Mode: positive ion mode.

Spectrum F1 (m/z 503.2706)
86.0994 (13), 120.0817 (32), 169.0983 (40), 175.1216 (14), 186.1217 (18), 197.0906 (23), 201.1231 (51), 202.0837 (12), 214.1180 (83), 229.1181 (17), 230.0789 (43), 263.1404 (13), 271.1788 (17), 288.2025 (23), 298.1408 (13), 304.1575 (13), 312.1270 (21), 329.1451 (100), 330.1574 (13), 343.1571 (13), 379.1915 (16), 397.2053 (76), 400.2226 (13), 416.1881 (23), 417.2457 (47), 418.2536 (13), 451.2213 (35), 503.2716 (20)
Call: Fragments with one fitting formula: 120.0817 C8H10N+. Often a marker: 120.0817 (phenylalanine immonium); isomers are possible. No formula scored well. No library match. tR 3.9 min.

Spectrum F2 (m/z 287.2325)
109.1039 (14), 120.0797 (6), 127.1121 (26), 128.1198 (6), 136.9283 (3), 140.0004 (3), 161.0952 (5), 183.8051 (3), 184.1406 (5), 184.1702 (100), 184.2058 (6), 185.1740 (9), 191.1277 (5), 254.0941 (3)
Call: Tentative formulas, best first: C15H31N2O3+ (score 0.34, explains 39%). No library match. tR 3.8 min.

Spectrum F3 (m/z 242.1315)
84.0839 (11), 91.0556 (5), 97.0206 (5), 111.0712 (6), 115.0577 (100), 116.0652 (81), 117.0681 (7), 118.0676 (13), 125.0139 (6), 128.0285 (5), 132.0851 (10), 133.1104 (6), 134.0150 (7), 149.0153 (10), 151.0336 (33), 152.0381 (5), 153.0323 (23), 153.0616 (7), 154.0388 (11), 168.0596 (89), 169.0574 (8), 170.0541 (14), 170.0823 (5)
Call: Fragments with one fitting formula: 91.0556 C7H7+. Tentative formulas, best first: C11H20N3OS+ (score 0.25, explains 51%). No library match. tR 3.5 min.

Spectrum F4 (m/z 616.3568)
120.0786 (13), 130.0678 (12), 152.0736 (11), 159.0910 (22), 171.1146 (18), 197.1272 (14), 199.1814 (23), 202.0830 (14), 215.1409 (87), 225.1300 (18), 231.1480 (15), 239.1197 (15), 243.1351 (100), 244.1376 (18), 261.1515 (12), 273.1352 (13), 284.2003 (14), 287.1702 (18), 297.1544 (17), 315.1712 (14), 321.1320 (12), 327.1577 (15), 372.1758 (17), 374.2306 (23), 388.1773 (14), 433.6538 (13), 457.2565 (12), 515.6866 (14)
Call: C28H50N5O10+; most likely C28H49N5O10 as [M+H]+. No structure assigned. This scan alone may not settle the call. Confidence 0.91. tR 4.0 min.
Annotated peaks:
- 171.1146 C8H15N2O2+
- 197.1272 C8H15N5O+•
- 199.1814 C11H23N2O+
- 202.0830 C7H12N3O4+
- 215.1409 C10H19N2O3+
- 239.1197 C15H15N2O+
- 243.1351 C11H19N2O4+
- 261.1515 C19H19N+•
- 315.1712 C18H23N2O3+
- 321.1320 C12H21N2O8+
- 327.1577 C15H23N2O6+
- 374.2306 C17H32N3O6+
- 457.2565 C22H37N2O8+

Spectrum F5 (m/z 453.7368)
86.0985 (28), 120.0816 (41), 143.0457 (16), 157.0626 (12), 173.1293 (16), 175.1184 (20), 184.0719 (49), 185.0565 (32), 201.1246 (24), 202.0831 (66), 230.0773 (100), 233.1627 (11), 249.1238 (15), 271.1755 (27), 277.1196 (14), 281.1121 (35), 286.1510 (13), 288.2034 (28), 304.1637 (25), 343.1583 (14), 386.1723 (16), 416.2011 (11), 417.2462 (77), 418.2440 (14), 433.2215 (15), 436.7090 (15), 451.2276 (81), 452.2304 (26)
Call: Fragments with one fitting formula: 143.0457 C5H7N2O3+, 120.0816 C8H10N+. Often a marker: 120.0816 (phenylalanine immonium); isomers are possible. No formula scored well. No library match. tR 3.7 min.

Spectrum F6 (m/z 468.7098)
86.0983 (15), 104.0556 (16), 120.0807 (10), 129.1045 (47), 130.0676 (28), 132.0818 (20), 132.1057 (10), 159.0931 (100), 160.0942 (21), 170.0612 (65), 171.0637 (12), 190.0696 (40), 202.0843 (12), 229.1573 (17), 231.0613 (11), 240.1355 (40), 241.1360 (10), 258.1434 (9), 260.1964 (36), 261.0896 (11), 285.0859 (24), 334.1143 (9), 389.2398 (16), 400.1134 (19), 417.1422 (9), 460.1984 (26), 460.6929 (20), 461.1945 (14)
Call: Fragments with one fitting formula: 132.0818 C9H10N+, 120.0807 C8H10N+. No formula scored well. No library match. tR 3.5 min.

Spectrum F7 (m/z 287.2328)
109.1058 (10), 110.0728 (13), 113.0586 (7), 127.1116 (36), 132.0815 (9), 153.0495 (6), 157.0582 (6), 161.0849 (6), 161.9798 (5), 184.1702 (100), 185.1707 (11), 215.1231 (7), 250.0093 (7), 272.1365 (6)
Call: Tentative formulas, best first: C15H31N2O3+ (score 0.52, explains 46%). Top candidate: [M+H]+ of C15H30N2O3. If C15H31N2O3+: main product ions: 184.1702 C11H22NO+, 132.0815 C9H10N+, 127.1116 C8H15O+. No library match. tR 3.5 min.

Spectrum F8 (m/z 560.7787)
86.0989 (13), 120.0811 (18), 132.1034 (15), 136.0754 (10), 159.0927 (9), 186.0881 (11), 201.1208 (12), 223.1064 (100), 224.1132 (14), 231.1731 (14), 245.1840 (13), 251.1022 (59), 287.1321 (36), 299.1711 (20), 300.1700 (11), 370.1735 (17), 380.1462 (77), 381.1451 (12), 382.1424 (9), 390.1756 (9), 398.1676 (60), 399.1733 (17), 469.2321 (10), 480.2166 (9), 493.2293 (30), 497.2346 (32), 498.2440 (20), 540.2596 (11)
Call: Fragments with one fitting formula: 159.0927 C10H11N2+, 132.1034 C6H14NO2+, 120.0811 C8H10N+. Often a marker: 120.0811 (phenylalanine immonium); isomers are possible. No formula scored well. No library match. tR 4.0 min.

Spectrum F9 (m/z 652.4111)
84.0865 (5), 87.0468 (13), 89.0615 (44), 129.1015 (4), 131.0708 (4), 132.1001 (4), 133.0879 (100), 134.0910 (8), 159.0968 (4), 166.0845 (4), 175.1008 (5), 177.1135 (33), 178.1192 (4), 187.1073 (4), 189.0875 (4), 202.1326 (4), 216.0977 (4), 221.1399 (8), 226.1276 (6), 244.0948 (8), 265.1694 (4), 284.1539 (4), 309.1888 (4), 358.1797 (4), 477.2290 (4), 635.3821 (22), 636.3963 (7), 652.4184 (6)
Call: Ion formula C28H62NO15+; adduct and structure open. This scan alone may not settle the call. tR 3.5 min.

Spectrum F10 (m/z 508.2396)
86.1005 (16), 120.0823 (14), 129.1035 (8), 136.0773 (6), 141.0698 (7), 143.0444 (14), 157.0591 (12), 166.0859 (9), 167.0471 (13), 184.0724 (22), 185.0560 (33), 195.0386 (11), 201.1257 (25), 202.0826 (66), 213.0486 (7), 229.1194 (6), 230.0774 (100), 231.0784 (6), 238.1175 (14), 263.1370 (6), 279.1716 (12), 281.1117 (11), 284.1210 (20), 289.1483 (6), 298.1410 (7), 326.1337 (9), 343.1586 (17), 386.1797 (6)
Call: C23H34N5O8+; most likely C23H33N5O8 as [M+H]+. No structure assigned. Class: Polypeptides. Confidence 0.90. tR 3.5 min.
Annotated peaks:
- 120.0823 C8H10N+
- 129.1035 C6H13N2O+
- 136.0773 C8H10NO+
- 141.0698 C11H9+
- 184.0724 C7H10N3O3+
- 185.0560 C7H9N2O4+
- 202.0826 C7H12N3O4+
- 229.1194 C10H17N2O4+
- 230.0774 C8H12N3O5+
- 263.1370 C9H19N4O5+
- 279.1716 C15H23N2O3+
- 284.1210 C7H18N5O7+
- 298.1410 C13H20N3O5+
- 326.1337 C9H20N5O8+
- 343.1586 C21H19N4O+
Possible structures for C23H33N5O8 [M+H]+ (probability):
- 7% CC(C)CC(NC(=O)C(CC(=O)O)NC(=O)C(N)CC(N)=O)C(=O)NC(Cc1ccccc1)C(=O)O (in silico)
- 3% CCC(C)C(NC(=O)C(CC(=O)O)NC(=O)C(N)CC(N)=O)C(=O)NC(Cc1ccccc1)C(=O)O (in silico)
- 90% something else

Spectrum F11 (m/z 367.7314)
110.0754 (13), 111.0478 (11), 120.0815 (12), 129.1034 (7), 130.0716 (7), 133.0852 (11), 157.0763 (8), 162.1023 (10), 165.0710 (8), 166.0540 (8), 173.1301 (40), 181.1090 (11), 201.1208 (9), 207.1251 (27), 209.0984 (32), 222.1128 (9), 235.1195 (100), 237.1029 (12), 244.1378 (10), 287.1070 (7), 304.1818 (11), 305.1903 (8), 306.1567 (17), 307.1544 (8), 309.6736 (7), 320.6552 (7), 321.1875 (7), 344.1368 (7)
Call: Fragments with one fitting formula: 157.0763 C10H9N2+, 129.1034 C6H13N2O+, 120.0815 C8H10N+. No formula scored well. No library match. tR 3.7 min.

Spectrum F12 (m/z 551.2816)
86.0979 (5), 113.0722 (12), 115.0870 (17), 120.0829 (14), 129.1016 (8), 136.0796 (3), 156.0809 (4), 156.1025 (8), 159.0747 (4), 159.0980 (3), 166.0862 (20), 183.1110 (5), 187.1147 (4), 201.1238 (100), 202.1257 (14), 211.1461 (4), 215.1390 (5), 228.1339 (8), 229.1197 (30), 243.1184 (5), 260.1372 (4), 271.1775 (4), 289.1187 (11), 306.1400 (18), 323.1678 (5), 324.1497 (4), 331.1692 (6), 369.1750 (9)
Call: C25H39N6O8+; most likely C25H38N6O8 as [M+H]+. No structure assigned. Confidence 0.80. tR 3.7 min.
Annotated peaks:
- 113.0722 C5H9N2O+
- 115.0870 C5H11N2O+
- 156.1025 C8H14NO2+
- 166.0862 C9H12NO2+
- 201.1238 C9H17N2O3+
- 243.1184 C19H15+
- 289.1187 C15H17N2O4+
- 323.1678 C10H23N6O6+
- 369.1750 C11H25N6O8+

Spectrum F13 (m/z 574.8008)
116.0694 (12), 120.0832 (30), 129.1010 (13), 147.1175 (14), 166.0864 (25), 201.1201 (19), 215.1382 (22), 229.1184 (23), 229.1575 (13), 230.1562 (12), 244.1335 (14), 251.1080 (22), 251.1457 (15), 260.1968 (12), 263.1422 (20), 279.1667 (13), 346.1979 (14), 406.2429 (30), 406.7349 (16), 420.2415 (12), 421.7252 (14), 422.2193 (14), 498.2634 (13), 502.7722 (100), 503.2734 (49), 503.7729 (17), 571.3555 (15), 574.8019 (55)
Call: Fragments with one fitting formula: 147.1175 C11H15+. No formula scored well. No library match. tR 3.7 min.

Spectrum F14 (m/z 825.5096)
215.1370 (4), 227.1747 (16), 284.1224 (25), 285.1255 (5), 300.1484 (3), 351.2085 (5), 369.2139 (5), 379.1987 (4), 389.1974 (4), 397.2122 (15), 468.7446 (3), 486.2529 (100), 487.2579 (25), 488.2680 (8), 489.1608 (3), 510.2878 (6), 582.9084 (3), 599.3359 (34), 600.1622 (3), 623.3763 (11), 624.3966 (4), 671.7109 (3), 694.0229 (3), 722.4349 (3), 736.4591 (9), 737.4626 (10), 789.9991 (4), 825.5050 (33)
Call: Tentative composition C39H69N8O11+. Confidence 0.76. tR 4.1 min.
Annotated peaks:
- 227.1747 C8H19N8+
- 284.1224 C7H18N5O7+
- 351.2085 C22H27N2O2+
- 510.2878 C19H40N7O9+
- 599.3359 C22H47N8O11+
- 737.4626 C35H61N8O9+ loss of C4H8O2
- 825.5050 C39H69N8O11+ precursor

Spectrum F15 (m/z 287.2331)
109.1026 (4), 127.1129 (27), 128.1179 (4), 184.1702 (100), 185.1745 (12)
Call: [M+H]+ of C15H30N2O3, probably carboxymethyl-dimethyl-[3-(octanoylamino)propyl]azanium, CCCCCCCC(=O)NCCC[N+](C)(C)CC(=O)[O-]. Confidence 0.82. tR 4.0 min.
Annotated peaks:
- 127.1129 C8H15O+
- 184.1702 C11H22NO+
Possible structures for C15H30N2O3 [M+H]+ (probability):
- 82% carboxymethyl-dimethyl-[3-(octanoylamino)propyl]azanium, CCCCCCCC(=O)NCCC[N+](C)(C)CC(=O)[O-]
- 18% something else

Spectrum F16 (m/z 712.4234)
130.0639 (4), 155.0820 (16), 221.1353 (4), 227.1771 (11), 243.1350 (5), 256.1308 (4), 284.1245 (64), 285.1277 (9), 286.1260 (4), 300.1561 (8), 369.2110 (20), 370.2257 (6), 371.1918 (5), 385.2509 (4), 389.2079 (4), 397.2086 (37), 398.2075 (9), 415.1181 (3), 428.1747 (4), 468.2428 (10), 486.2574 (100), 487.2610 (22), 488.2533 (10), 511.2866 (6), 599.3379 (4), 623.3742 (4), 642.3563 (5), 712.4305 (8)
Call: C33H58N7O10+; most likely C33H57N7O10 as [M+H]+. No structure assigned. Confidence 0.89. tR 3.7 min.
Annotated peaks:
- 155.0820 C7H11N2O2+
- 227.1771 C12H23N2O2+
- 243.1350 C11H19N2O4+
- 284.1245 C12H18N3O5+
- 300.1561 C13H22N3O5+
- 385.2509 C23H33N2O3+
- 468.2428 C16H34N7O9+
- 486.2574 C21H36N5O8+
- 488.2533 C23H38NO10+
- 712.4305 C33H58N7O10+ precursor

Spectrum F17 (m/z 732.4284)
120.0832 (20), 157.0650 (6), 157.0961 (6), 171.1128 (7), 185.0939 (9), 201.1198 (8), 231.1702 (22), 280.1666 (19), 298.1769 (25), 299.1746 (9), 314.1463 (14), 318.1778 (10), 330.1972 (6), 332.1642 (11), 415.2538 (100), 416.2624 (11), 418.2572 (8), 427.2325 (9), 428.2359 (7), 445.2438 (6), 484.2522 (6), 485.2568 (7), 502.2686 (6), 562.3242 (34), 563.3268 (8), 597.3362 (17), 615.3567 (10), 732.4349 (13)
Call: C36H58N7O9+; most likely C36H57N7O9 as [M+H]+. No structure assigned. Confidence 0.89. tR 4.1 min.
Annotated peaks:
- 157.0650 C11H9O+
- 171.1128 C8H15N2O2+
- 185.0939 C8H13N2O3+
- 280.1666 C14H22N3O3+
- 298.1769 C14H24N3O4+
- 318.1778 C12H24N5O5+
- 330.1972 C22H24N3+
- 415.2538 C14H35N6O8+
- 428.2359 C15H34N5O9+
- 484.2522 C20H34N7O7+
- 485.2568 C28H37O7+
- 502.2686 C25H36N5O6+
- 732.4349 C36H58N7O9+ precursor

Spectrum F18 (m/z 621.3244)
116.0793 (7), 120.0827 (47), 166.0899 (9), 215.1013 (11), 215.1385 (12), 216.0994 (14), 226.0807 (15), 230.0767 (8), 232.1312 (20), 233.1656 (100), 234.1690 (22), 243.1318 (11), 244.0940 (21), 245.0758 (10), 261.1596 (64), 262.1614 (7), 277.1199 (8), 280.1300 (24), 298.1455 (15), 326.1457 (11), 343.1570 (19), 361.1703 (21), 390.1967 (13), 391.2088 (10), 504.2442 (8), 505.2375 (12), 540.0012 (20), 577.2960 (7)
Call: Tentative composition C29H45N6O9+. This scan alone may not settle the call. Confidence 0.72. tR 3.5 min.
Annotated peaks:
- 215.1013 C7H13N5O3+•
- 216.0994 C8H14N3O4+
- 232.1312 C9H18N3O4+
- 233.1656 C14H21N2O+
- 243.1318 C6H19N4O6+
- 244.0940 C9H14N3O5+
- 280.1300 C13H18N3O4+
- 298.1455 C18H20NO3+
- 361.1703 C9H25N6O9+
- 505.2375 C27H31N5O5+•
Possible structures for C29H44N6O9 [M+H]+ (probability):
- 12% CC(C)CC(NC(=O)C(NC(=O)C(N)CCC(=O)O)C(C)C)C(=O)NC(Cc1ccccc1)C(=O)NC(CC(N)=O)C(=O)O
- 4% CC(C)CC(NC(=O)C(N)Cc1ccccc1)C(=O)NC(CC(=O)O)C(=O)NC(CCC(N)=O)C(=O)NC(C(=O)O)C(C)C
- 84% something else

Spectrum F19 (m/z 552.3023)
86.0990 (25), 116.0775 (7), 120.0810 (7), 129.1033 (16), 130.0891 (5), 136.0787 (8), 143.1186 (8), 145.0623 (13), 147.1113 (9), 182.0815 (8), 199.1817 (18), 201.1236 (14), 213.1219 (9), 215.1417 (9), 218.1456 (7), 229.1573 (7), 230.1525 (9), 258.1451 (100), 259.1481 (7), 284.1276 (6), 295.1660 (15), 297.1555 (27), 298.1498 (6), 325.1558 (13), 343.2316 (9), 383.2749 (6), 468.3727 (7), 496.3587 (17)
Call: Tentative composition C26H42N5O8+. Confidence 0.56. tR 3.6 min.
Annotated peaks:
- 120.0810 C8H10N+
- 129.1033 C6H13N2O+
- 143.1186 C7H15N2O+
- 145.0623 C5H9N2O3+
- 182.0815 C9H12NO3+
- 199.1817 C11H23N2O+
- 201.1236 C9H17N2O3+
- 258.1451 C11H20N3O4+
- 295.1660 C15H23N2O4+

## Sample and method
Sample origin: Homo sapiens
Mass spectrometer: maXis
Preparation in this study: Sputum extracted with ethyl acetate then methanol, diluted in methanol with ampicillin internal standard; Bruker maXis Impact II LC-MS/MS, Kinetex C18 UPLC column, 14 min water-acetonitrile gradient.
Extract: ethyl acetate and methanol
Clinical group: cystic fibrosis
Method: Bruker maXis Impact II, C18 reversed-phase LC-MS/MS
Material: sputum
Title: Longitudinal CF Sputum Samples
